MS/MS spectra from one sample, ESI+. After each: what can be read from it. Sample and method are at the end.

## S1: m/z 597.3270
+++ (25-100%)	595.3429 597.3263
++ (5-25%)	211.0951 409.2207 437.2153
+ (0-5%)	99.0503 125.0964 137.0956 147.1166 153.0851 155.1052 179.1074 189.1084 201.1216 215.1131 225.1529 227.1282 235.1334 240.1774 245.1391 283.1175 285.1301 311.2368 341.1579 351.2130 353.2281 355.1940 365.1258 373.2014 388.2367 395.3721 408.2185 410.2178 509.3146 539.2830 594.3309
Ion formula C29H50NaO11+; adduct and structure open. A better scan would help confirm this. Elutes at 622 s.
Peak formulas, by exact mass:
  597.3263 C29H50NaO11+ (precursor)
  437.2153 C21H34NaO8+
  373.2014 C20H30NaO5+
  355.1940 C15H31O9+
  245.1391 C12H21O5+
  235.1334 C14H19O3+
  227.1282 C12H19O4+
  179.1074 C11H15O2+
  147.1166 C11H15+
  125.0964 C8H13O+

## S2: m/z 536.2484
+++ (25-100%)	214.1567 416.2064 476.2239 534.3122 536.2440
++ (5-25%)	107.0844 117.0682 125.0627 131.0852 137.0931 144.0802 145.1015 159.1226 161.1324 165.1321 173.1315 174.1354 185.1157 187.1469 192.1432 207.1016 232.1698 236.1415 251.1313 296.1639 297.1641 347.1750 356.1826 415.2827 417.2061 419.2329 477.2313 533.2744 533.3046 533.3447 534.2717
Mass differences fit C2H4O2 to 476.2239, C6H12O6 to 356.1826. No formula scored well. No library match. Elutes at 621 s.

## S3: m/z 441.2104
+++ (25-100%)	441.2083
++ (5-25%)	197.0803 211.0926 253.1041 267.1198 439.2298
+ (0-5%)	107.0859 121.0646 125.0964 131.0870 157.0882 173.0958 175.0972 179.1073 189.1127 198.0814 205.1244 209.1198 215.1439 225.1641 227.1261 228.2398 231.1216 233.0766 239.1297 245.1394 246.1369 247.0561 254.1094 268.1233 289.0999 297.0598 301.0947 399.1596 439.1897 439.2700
Best ion formula, uncertain: C20H34NaO9+. Elutes at 576 s.
Peak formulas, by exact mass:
  441.2083 C20H34NaO9+ (precursor)
  399.1596 C17H28NaO9+ (loss of C3H6)
  301.0947 C13H17O8+
  297.0598 C11H14NaO8+
  245.1394 C12H21O5+
  239.1297 C13H19O4+
  233.0766 C11H14NaO4+
  215.1439 C15H19O+
  211.0926 C9H16NaO4+
  205.1244 C13H17O2+
  189.1127 C9H17O4+
  179.1073 C11H15O2+
  175.0972 C8H15O4+
  131.0870 C10H11+
  125.0964 C8H13O+
  121.0646 C8H9O+
  107.0859 C8H11+

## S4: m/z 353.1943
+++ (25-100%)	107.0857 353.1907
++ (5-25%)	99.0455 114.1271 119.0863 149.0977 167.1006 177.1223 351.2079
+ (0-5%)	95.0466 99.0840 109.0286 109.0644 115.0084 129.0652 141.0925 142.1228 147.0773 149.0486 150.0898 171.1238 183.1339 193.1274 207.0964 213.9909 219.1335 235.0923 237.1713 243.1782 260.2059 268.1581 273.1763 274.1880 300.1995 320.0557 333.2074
Ion formula C17H30NaO6+; adduct and structure open. Another ion of the same compound would help confirm this. Elutes at 613 s.

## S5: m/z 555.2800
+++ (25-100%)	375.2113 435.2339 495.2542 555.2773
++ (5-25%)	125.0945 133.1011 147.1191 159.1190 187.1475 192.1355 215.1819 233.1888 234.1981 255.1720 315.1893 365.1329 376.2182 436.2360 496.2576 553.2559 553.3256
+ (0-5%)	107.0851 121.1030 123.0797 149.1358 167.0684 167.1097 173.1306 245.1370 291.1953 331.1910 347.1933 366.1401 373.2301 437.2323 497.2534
Mass differences fit C2H4O2 to 495.2542. Small ions: 121.1030 C9H13+. No formula scored well. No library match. Elutes at 615 s.

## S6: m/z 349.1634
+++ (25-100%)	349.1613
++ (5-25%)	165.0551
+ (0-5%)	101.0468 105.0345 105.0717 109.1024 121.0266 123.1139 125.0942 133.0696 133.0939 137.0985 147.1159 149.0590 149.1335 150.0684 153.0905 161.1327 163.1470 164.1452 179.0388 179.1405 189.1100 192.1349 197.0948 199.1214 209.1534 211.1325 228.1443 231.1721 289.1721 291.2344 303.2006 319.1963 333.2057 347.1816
Small ions: 164.1452 C11H18N+, 149.1335 C11H17+, 109.1024 C8H13+. No formula scored well. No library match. Elutes at 611 s.

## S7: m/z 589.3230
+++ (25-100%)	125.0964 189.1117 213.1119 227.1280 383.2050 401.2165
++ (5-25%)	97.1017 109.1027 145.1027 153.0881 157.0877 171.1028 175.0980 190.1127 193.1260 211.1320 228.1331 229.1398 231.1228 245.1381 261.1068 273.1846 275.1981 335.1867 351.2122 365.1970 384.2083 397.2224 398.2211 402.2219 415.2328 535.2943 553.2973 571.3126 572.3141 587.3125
Best ion formula, uncertain: C29H49O12+. Elutes at 618 s.
Peak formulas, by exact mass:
  571.3126 C29H47O11+ (loss of H2O)
  553.2973 C29H45O10+ (loss of 2 H2O)
  535.2943 C29H43O9+ (loss of 3 H2O)
  415.2328 C21H35O8+
  401.2165 C20H33O8+
  397.2224 C21H33O7+
  383.2050 C20H31O7+
  365.1970 C20H29O6+
  335.1867 C19H27O5+
  275.1981 C18H27O2+
  273.1846 C18H25O2+
  245.1381 C12H21O5+
  231.1228 C11H19O5+
  227.1280 C12H19O4+
  213.1119 C11H17O4+
  211.1320 C12H19O3+
  189.1117 C9H17O4+
  175.0980 C8H15O4+
  171.1028 C9H15O3+
  157.0877 C8H13O3+
  145.1027 C11H13+
  125.0964 C8H13O+
  109.1027 C8H13+
  97.1017 C7H13+

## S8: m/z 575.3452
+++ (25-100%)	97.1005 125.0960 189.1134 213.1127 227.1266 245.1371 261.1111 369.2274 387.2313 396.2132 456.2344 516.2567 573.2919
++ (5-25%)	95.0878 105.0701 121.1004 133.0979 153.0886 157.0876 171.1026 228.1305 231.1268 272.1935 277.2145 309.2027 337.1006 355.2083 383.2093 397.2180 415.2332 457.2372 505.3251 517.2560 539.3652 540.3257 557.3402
Best ion formula, uncertain: C29H51O11+. Elutes at 622 s.
Peak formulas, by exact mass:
  415.2332 C21H35O8+
  383.2093 C20H31O7+
  369.2274 C20H33O6+
  355.2083 C19H31O6+
  309.2027 C18H29O4+
  277.2145 C18H29O2+
  261.1111 C15H17O4+
  245.1371 C12H21O5+
  227.1266 C12H19O4+
  213.1127 C11H17O4+
  189.1134 C9H17O4+
  171.1026 C9H15O3+
  157.0876 C8H13O3+
  125.0960 C8H13O+
  121.1004 C9H13+
  105.0701 C8H9+
  97.1005 C7H13+

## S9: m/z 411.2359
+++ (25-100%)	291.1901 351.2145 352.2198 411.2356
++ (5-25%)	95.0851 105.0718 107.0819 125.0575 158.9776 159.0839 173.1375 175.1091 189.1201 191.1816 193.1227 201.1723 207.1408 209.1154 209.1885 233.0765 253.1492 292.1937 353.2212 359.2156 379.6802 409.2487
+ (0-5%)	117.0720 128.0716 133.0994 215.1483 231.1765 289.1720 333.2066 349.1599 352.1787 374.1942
Mass differences fit C2H4O2 to 351.2145. No formula scored well. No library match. Elutes at 623 s.

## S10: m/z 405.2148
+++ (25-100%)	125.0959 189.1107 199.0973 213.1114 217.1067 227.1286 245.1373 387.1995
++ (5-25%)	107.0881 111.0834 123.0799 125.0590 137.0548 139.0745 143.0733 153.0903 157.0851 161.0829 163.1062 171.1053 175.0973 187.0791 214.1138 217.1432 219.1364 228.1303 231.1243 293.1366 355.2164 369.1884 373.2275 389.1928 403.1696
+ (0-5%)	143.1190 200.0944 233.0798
Best ion formula, uncertain: C19H33O9+. Elutes at 569 s.
Peak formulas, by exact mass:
  387.1995 C19H31O8+ (loss of H2O)
  369.1884 C19H29O7+ (loss of 2 H2O)
  293.1366 C16H21O5+
  245.1373 C12H21O5+
  231.1243 C11H19O5+
  227.1286 C12H19O4+
  219.1364 C14H19O2+
  217.1432 C11H21O4+
  217.1067 C10H17O5+
  213.1114 C11H17O4+
  199.0973 C10H15O4+
  189.1107 C9H17O4+
  175.0973 C8H15O4+
  157.0851 C8H13O3+
  153.0903 C9H13O2+
  139.0745 C8H11O2+
  125.0959 C8H13O+
  125.0590 C7H9O2+
  123.0799 C8H11O+

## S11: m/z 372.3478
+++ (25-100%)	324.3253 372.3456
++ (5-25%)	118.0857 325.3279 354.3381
[M+H]+ of C22H45NO3; a weak lead is N,N-bis(2-hydroxyethyl)octadec-9-en-1-amine oxide, CCCCCCCCC=CCCCCCCCC[N+]([O-])(CCO)CCO or something close to it. Elutes at 607 s.
Peak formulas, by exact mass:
  372.3456 C22H46NO3+ (precursor)
  354.3381 C22H44NO2+ (loss of H2O)
  324.3253 C21H42NO+ (loss of CH4O2)
  118.0857 C5H12NO2+
Chance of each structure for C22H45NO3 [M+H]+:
  N,N-bis(2-hydroxyethyl)octadec-9-en-1-amine oxide, CCCCCCCCC=CCCCCCCCC[N+]([O-])(CCO)CCO: 0.58
  none of these: 0.42

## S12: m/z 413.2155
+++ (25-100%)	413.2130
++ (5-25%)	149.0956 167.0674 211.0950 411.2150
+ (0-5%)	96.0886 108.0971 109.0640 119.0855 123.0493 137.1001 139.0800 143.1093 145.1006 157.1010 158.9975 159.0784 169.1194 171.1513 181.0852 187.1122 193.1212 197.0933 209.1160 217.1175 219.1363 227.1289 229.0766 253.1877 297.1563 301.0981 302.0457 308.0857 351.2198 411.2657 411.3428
Best ion formula, uncertain: C19H34NaO8+. Another ion of the same compound would help confirm this. Elutes at 570 s.
Peak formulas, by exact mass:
  413.2130 C19H34NaO8+ (precursor)
  297.1563 C12H25O8+
  227.1289 C12H19O4+
  217.1175 C12H18NaO2+
  187.1122 C13H15O+
  169.1194 C8H18NaO2+
  167.0674 C7H12NaO3+
  159.0784 C9H12NaO+
  157.1010 C12H13+
  119.0855 C9H11+

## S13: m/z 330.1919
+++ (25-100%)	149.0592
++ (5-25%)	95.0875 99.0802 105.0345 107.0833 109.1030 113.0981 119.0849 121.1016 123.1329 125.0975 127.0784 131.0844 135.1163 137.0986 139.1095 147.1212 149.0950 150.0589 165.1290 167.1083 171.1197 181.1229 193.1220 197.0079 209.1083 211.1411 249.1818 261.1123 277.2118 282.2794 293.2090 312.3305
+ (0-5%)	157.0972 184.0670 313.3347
Best ion formula, uncertain: C16H28NO6+. Elutes at 597 s.
Peak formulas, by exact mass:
  193.1220 C12H17O2+
  181.1229 C11H17O2+
  167.1083 C10H15O2+
  165.1290 C11H17O+
  149.0950 C10H13O+
  149.0592 C9H9O2+
  135.1163 C10H15+
  131.0844 C10H11+
  125.0975 C8H13O+
  121.1016 C9H13+
  119.0849 C9H11+
  109.1030 C8H13+
  105.0345 C7H5O+
  99.0802 C6H11O+

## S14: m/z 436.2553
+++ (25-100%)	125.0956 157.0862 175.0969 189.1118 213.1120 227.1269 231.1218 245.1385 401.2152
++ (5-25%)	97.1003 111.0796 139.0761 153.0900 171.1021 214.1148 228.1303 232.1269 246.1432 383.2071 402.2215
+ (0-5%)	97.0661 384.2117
Best ion formula, uncertain: C20H38NO9+. Elutes at 578 s.
Peak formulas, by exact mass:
  401.2152 C20H33O8+ (loss of H2O + NH3)
  383.2071 C20H31O7+ (loss of 2 H2O + NH3)
  245.1385 C12H21O5+
  231.1218 C11H19O5+
  227.1269 C12H19O4+
  213.1120 C11H17O4+
  189.1118 C9H17O4+
  175.0969 C8H15O4+
  171.1021 C9H15O3+
  157.0862 C8H13O3+
  153.0900 C9H13O2+
  139.0761 C8H11O2+
  125.0956 C8H13O+
  111.0796 C7H11O+
  97.1003 C7H13+
  97.0661 C6H9O+

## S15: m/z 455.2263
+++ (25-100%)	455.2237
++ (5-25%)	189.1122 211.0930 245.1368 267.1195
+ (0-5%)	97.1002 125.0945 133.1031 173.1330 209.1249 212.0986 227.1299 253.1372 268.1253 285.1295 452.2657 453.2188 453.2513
Best ion formula, uncertain: C21H36NaO9+. Elutes at 586 s.
Peak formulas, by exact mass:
  455.2237 C21H36NaO9+ (precursor)
  285.1295 C12H22NaO6+
  267.1195 C12H20NaO5+
  227.1299 C12H19O4+
  211.0930 C9H16NaO4+
  189.1122 C9H17O4+
  173.1330 C13H17+
  133.1031 C10H13+
  97.1002 C7H13+

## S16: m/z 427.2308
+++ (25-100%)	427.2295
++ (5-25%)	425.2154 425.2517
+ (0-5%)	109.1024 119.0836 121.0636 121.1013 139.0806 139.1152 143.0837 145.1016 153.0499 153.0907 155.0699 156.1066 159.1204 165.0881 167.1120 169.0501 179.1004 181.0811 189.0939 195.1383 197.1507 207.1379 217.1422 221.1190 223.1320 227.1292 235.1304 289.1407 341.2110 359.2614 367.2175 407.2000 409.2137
Ion formula C20H36NaO8+; adduct and structure open. Another ion of the same compound would help confirm this. Elutes at 581 s.

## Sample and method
Source given for the study: Colostethus panamansis
Acquired on: maXis
Sample: extract: ethyl acetate; setting: ventral skin; medium: R2A broth
Study: 3D molecular cartography of the Panamanian rocket frog Colostethus panamansis (Dendrobatidae)
Tags: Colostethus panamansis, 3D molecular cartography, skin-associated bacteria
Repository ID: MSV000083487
